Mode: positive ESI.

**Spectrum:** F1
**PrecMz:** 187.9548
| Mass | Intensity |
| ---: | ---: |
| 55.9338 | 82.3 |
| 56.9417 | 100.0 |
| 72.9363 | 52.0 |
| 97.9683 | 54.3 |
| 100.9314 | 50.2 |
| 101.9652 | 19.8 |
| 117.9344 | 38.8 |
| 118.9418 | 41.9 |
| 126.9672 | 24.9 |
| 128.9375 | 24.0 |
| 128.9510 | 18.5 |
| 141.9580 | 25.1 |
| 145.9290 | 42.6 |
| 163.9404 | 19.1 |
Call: Likely inorganic or metal-containing ion. Confidence 0.80. Elutes at 16.3 min.

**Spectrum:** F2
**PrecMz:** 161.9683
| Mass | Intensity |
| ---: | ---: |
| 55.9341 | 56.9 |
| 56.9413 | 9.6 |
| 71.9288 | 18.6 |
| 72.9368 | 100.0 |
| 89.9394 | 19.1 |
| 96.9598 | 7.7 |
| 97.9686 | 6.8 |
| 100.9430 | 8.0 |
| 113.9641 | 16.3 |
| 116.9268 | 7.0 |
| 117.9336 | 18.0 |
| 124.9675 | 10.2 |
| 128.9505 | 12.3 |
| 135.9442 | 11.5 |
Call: Likely inorganic or metal-containing ion. Confidence 0.80. Elutes at 15.8 min.

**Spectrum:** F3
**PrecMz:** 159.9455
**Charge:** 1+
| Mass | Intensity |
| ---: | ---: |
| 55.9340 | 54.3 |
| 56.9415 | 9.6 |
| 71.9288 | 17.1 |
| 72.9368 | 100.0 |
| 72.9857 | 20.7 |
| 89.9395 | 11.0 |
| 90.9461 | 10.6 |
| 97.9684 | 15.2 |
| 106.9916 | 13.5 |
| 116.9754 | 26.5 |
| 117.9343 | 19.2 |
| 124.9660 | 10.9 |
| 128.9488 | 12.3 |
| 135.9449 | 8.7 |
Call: Likely inorganic or metal-containing ion. Confidence 0.80. Elutes at 16.6 min.

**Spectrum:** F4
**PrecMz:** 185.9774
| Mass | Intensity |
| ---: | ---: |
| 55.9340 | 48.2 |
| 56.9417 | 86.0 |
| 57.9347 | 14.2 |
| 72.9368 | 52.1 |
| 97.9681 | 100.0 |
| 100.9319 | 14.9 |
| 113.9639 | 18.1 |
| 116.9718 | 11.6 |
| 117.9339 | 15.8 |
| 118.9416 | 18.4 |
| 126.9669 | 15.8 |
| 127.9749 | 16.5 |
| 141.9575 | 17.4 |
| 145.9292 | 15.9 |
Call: Likely inorganic or metal-containing ion. Confidence 0.65. Elutes at 17.4 min.

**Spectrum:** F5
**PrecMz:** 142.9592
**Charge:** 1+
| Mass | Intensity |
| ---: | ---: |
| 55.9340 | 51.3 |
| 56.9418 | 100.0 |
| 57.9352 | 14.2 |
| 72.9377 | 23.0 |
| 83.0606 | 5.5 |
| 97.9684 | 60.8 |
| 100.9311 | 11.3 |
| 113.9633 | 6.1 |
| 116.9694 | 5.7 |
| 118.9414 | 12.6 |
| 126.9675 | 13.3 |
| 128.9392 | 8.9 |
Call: Likely inorganic or metal-containing ion. Confidence 0.80. Elutes at 16.4 min.

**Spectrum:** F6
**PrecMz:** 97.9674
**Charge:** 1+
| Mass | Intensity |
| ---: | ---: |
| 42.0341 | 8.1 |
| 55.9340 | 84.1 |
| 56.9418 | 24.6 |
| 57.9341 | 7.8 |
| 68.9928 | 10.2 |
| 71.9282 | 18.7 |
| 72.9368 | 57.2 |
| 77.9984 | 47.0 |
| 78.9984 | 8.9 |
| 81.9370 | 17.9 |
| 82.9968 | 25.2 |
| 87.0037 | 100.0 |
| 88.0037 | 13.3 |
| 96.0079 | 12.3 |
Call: Unassigned. Elutes at 15.3 min.

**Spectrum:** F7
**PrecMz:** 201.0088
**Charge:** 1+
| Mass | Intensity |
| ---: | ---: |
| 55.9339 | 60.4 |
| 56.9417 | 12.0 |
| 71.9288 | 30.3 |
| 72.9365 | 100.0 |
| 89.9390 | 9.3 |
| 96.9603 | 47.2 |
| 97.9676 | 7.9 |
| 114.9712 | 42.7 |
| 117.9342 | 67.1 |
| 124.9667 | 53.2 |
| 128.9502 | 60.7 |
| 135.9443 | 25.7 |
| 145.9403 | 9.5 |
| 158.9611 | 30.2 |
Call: Likely inorganic or metal-containing ion. Confidence 0.80. Elutes at 15.3 min.

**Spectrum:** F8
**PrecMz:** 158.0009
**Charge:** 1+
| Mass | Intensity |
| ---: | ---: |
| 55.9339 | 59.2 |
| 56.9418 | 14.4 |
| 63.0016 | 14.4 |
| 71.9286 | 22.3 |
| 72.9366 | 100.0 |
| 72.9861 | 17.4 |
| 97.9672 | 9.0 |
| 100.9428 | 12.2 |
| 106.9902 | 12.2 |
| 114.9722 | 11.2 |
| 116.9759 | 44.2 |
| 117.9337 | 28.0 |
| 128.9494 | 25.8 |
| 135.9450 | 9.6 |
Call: Likely inorganic or metal-containing ion. Confidence 0.80. Elutes at 17.3 min.

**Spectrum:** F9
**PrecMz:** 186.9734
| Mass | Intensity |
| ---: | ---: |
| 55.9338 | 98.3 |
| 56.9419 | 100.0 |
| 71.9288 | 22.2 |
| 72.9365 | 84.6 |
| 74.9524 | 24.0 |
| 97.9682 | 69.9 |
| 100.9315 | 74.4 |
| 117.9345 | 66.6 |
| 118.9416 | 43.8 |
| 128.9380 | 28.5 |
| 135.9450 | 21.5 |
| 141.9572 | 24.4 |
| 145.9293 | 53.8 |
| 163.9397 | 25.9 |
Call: Likely inorganic or metal-containing ion. Confidence 0.80. Elutes at 15.6 min.

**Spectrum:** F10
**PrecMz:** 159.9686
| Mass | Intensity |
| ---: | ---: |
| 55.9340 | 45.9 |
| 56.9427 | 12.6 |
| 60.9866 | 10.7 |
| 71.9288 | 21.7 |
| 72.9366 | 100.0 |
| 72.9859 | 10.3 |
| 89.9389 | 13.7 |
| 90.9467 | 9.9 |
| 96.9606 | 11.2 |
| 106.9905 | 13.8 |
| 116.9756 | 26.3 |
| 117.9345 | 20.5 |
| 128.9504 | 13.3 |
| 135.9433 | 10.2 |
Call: Likely inorganic or metal-containing ion. Confidence 0.80. Elutes at 17.4 min.

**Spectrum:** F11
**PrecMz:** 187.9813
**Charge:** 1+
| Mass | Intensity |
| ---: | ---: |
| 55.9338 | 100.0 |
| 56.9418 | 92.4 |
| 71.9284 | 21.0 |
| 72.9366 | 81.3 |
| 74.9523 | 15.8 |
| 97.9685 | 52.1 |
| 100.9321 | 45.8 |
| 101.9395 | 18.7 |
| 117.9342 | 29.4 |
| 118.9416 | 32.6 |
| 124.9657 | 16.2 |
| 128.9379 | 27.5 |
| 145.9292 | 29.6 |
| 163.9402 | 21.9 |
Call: Likely inorganic or metal-containing ion. Confidence 0.65. Elutes at 15.7 min.

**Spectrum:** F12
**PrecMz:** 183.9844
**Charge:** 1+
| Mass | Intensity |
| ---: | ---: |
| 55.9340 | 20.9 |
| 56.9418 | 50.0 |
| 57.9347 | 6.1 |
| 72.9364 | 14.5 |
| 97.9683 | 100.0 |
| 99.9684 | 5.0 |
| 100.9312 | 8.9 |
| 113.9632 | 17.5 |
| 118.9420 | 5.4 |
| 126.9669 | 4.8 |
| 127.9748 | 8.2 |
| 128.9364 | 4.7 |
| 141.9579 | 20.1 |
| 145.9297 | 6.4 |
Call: Likely inorganic or metal-containing ion. Confidence 0.80. Elutes at 16.8 min.

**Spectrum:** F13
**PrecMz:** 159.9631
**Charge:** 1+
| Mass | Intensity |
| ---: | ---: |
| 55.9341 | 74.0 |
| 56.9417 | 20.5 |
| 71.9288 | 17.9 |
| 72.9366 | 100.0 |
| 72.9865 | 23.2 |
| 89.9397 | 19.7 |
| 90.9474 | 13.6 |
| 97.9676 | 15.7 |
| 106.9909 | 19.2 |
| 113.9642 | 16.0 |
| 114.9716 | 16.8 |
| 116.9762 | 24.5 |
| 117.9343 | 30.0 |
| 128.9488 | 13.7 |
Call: Likely inorganic or metal-containing ion. Confidence 0.80. Elutes at 17.2 min.

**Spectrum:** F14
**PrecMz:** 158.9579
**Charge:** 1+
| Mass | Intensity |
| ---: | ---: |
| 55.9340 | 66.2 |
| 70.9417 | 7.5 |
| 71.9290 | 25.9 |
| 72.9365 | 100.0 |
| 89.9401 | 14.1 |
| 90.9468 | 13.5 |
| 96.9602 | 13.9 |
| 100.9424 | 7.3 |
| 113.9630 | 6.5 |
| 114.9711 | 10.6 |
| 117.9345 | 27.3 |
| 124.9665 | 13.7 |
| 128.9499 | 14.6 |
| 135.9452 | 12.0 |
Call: Likely inorganic or metal-containing ion. Confidence 0.80. Elutes at 15.4 min.

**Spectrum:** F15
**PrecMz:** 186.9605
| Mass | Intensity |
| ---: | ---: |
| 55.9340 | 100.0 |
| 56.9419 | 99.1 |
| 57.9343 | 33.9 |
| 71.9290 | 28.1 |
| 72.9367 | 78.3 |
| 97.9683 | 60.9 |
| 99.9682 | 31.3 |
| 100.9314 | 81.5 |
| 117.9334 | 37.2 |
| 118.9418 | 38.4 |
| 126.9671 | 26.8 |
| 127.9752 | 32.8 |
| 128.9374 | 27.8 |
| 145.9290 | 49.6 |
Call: Likely inorganic or metal-containing ion. Confidence 0.80. Elutes at 17.4 min.

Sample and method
Sample origin: Mus musculus
Acquired on: impact II
Sample metadata: method: reversed-phase C18, positive mode, Impact II QTOF
Study: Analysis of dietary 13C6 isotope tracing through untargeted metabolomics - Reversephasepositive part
